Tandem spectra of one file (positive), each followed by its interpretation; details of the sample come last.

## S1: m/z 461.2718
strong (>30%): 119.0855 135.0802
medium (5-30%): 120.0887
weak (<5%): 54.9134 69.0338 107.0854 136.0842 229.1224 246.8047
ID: By mass alone: 135.0802 C9H11O+, 119.0855 C9H11+. Observed at 332 s.

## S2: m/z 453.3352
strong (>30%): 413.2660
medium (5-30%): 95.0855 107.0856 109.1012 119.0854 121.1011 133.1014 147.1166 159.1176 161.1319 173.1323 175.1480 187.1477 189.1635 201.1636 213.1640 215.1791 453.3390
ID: Ion formula C30H45O3+; adduct and structure open. Confidence 1.00. Observed at 329 s.
Annotated peaks: 95.0855: C7H11+ | 107.0856: C8H11+ | 109.1012: C8H13+ | 119.0854: C9H11+ | 121.1011: C9H13+ | 133.1014: C10H13+ | 147.1166: C11H15+ | 159.1176: C12H15+ | 161.1319: C12H17+ | 173.1323: C13H17+ | 175.1480: C13H19+ | 187.1477: C14H19+ | 189.1635: C14H21+ | 201.1636: C15H21+ | 213.1640: C16H21+ | 215.1791: C16H23+ | 453.3390: precursor

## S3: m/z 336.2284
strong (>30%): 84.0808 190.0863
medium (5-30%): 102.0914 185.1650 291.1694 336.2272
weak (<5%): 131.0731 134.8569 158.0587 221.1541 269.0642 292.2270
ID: By mass alone: 102.0914 C5H12NO+, 84.0808 C5H10N+. Ranked ion formulas (unconfirmed): C18H30N3O3+ (score 0.43, explains 85%). Observed at 203 s.

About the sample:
Source: Rattus
Acquired on: Q Exactive
Preparation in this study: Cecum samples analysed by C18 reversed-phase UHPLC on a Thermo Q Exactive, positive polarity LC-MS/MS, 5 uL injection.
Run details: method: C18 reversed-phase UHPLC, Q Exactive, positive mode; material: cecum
Project: SEED - Rat Cecum
